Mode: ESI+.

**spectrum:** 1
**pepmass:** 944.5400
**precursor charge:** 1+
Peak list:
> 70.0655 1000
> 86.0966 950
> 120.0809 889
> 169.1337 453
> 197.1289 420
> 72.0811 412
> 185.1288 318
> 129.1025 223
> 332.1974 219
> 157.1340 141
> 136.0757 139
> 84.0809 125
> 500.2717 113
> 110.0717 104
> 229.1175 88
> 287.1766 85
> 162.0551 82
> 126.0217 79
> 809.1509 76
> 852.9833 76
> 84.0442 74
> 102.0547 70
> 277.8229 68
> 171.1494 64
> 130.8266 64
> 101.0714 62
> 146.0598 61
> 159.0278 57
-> By mass alone: 171.1494 C9H19N2O+, 169.1337 C9H17N2O+, 157.1340 C8H17N2O+, 136.0757 C8H10NO+, 129.1025 C6H13N2O+, 120.0809 C8H10N+, 110.0717 C5H8N3+, 102.0547 C4H8NO2+, 101.0714 C4H9N2O+, 86.0966 C5H12N+, 84.0809 C5H10N+, 84.0442 C4H6NO+, 72.0811 C4H10N+, 70.0655 C4H8N+. Commonly read as 120.0809 (phenylalanine immonium), 86.0966 (leucine or isoleucine immonium), 70.0655 (proline immonium), though other structures fit. Eluted at 4.0 min.

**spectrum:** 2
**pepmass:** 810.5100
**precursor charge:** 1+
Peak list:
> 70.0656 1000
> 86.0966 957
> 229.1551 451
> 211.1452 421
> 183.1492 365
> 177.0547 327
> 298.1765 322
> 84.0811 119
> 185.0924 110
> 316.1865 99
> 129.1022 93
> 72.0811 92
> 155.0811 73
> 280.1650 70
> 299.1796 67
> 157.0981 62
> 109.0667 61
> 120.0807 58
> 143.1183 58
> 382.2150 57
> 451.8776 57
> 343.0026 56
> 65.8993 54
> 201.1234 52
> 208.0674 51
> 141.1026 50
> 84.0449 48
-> By mass alone: 143.1183 C7H15N2O+, 129.1022 C6H13N2O+, 120.0807 C8H10N+, 86.0966 C5H12N+, 84.0811 C5H10N+, 72.0811 C4H10N+, 70.0656 C4H8N+. Commonly read as 86.0966 (leucine or isoleucine immonium), 70.0656 (proline immonium), though other structures fit. Eluted at 4.0 min.

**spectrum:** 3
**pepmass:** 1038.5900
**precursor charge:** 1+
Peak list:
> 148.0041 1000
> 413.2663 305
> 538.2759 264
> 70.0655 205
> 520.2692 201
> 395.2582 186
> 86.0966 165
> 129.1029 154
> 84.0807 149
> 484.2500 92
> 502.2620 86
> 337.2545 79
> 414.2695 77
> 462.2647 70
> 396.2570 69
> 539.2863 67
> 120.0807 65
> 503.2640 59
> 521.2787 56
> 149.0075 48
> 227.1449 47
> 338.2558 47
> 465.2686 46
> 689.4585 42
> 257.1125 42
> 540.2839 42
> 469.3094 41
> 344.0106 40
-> By mass alone: 129.1029 C6H13N2O+, 120.0807 C8H10N+, 86.0966 C5H12N+, 84.0807 C5H10N+, 70.0655 C4H8N+. Commonly read as 86.0966 (leucine or isoleucine immonium), 70.0655 (proline immonium), though other structures fit. Eluted at 4.2 min.

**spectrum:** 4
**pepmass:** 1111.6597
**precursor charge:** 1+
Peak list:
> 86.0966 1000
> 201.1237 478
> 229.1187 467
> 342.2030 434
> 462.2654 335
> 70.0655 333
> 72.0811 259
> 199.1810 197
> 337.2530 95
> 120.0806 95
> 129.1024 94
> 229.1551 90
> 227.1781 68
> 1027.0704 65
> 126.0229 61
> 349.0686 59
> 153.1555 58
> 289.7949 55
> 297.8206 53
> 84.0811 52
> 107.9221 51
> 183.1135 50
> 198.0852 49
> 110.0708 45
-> By mass alone: 129.1024 C6H13N2O+, 120.0806 C8H10N+, 86.0966 C5H12N+, 84.0811 C5H10N+, 72.0811 C4H10N+, 70.0655 C4H8N+. Commonly read as 86.0966 (leucine or isoleucine immonium), 70.0655 (proline immonium), though other structures fit. Eluted at 4.3 min.

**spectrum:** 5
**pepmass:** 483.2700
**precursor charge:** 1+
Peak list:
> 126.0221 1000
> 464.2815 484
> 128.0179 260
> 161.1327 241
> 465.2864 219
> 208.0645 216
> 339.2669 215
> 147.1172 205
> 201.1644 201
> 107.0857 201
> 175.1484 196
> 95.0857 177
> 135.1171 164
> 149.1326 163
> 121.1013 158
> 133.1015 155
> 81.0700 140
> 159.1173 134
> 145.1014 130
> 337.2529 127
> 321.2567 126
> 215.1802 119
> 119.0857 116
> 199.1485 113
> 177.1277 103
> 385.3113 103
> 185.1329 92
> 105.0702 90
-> By mass alone: 161.1327 C12H17+, 159.1173 C12H15+, 149.1326 C11H17+, 147.1172 C11H15+, 145.1014 C11H13+, 135.1171 C10H15+, 133.1015 C10H13+, 121.1013 C9H13+, 119.0857 C9H11+, 107.0857 C8H11+, 105.0702 C8H9+, 95.0857 C7H11+, 81.0700 C6H9+. Eluted at 4.5 min.

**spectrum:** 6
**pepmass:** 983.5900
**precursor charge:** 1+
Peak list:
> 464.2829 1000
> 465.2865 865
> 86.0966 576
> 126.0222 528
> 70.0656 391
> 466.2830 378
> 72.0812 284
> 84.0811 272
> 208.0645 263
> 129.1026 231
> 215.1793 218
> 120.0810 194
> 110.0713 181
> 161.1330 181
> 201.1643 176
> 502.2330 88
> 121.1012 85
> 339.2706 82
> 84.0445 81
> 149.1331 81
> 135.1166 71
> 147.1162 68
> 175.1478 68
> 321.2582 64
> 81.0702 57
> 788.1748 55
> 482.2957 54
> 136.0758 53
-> By mass alone: 161.1330 C12H17+, 149.1331 C11H17+, 136.0758 C8H10NO+, 135.1166 C10H15+, 129.1026 C6H13N2O+, 121.1012 C9H13+, 120.0810 C8H10N+, 110.0713 C5H8N3+, 86.0966 C5H12N+, 84.0811 C5H10N+, 84.0445 C4H6NO+, 81.0702 C6H9+, 72.0812 C4H10N+, 70.0656 C4H8N+. Commonly read as 120.0810 (phenylalanine immonium), 110.0713 (histidine immonium), 86.0966 (leucine or isoleucine immonium), though other structures fit. Eluted at 4.6 min.

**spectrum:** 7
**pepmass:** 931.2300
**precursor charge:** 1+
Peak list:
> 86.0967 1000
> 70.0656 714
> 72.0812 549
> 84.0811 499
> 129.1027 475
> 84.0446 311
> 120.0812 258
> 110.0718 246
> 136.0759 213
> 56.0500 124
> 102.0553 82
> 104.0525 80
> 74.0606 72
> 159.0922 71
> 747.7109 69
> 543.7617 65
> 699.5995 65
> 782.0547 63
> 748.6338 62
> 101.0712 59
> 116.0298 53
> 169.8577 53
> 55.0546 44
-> By mass alone: 159.0922 C10H11N2+, 136.0759 C8H10NO+, 129.1027 C6H13N2O+, 120.0812 C8H10N+, 110.0718 C5H8N3+, 102.0553 C4H8NO2+, 101.0712 C4H9N2O+, 86.0967 C5H12N+, 84.0811 C5H10N+, 84.0446 C4H6NO+, 74.0606 C3H8NO+, 72.0812 C4H10N+, 70.0656 C4H8N+, 56.0500 C3H6N+. Commonly read as 136.0759 (tyrosine immonium), 120.0812 (phenylalanine immonium), 110.0718 (histidine immonium), though other structures fit. Eluted at 4.7 min.

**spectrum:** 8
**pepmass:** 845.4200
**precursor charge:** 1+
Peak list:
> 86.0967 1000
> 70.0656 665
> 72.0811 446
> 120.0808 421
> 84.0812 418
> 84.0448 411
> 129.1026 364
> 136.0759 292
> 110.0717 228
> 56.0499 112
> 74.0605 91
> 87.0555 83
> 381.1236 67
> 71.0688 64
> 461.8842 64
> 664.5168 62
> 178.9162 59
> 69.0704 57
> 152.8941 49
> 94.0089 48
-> By mass alone: 136.0759 C8H10NO+, 129.1026 C6H13N2O+, 120.0808 C8H10N+, 110.0717 C5H8N3+, 87.0555 C3H7N2O+, 86.0967 C5H12N+, 84.0812 C5H10N+, 84.0448 C4H6NO+, 74.0605 C3H8NO+, 72.0811 C4H10N+, 70.0656 C4H8N+, 69.0704 C5H9+, 56.0499 C3H6N+. Commonly read as 136.0759 (tyrosine immonium), 120.0808 (phenylalanine immonium), 110.0717 (histidine immonium), though other structures fit. Eluted at 5.3 min.

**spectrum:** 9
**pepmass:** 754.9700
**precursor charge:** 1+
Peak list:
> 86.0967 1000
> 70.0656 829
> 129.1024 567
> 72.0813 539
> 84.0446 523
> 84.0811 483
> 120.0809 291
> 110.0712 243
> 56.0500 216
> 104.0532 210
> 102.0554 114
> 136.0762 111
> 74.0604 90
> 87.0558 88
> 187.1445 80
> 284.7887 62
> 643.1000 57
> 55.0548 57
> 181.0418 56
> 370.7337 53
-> By mass alone: 136.0762 C8H10NO+, 129.1024 C6H13N2O+, 120.0809 C8H10N+, 110.0712 C5H8N3+, 102.0554 C4H8NO2+, 87.0558 C3H7N2O+, 86.0967 C5H12N+, 84.0811 C5H10N+, 84.0446 C4H6NO+, 74.0604 C3H8NO+, 72.0813 C4H10N+, 70.0656 C4H8N+, 56.0500 C3H6N+, 55.0548 C4H7+. Commonly read as 120.0809 (phenylalanine immonium), 110.0712 (histidine immonium), 86.0967 (leucine or isoleucine immonium), though other structures fit. Eluted at 5.4 min.

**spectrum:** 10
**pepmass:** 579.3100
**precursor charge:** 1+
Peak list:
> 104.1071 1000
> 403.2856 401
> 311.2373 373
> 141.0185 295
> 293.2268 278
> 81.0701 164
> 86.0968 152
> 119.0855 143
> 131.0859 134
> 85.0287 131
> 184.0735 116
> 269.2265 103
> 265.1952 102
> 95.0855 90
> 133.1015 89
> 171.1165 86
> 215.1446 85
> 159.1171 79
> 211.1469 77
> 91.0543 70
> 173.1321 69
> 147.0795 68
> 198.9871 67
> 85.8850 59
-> Formula candidates: C30H47N2O7S+ (93% of fragment height). By mass alone: 173.1321 C13H17+, 171.1165 C13H15+, 159.1171 C12H15+, 141.0185 C6H5O4+, 133.1015 C10H13+, 131.0859 C10H11+, 119.0855 C9H11+, 104.1071 C5H14NO+, 95.0855 C7H11+, 91.0543 C7H7+, 86.0968 C5H12N+, 85.0287 C4H5O2+, 81.0701 C6H9+. Commonly read as 104.1071 (choline), though other structures fit. Eluted at 6.4 min.

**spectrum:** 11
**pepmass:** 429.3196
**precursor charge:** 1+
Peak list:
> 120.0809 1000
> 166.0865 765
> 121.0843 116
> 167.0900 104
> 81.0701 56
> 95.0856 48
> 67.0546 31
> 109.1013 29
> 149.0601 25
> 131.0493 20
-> Tentative composition C27H42NO3+. The selected precursor is its M+1 isotope peak. Confidence 0.62. Eluted at 7.8 min.

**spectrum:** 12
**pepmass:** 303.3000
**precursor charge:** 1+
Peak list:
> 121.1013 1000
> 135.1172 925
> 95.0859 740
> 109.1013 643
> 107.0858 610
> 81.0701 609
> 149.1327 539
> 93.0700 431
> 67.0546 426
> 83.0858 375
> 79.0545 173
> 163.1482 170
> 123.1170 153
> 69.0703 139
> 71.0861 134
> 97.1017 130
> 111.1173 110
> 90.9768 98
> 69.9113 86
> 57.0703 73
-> Formula candidates: C17H39N2O2+ (95% of fragment height). By mass alone: 97.1017 C7H13+, 95.0859 C7H11+, 93.0700 C7H9+, 83.0858 C6H11+, 81.0701 C6H9+, 79.0545 C6H7+, 71.0861 C5H11+, 69.0703 C5H9+, 67.0546 C5H7+, 57.0703 C4H9+. Eluted at 9.0 min.

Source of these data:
Organism: Mus musculus
Acquired on: Q Exactive
Preparation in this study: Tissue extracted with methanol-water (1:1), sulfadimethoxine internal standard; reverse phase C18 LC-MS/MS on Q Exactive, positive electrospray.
Sample: method: reverse phase C18, positive ESI, Q Exactive; extract: methanol-water (1:1)
Data set: ABX 3D Mouse Plates 1-16
Repository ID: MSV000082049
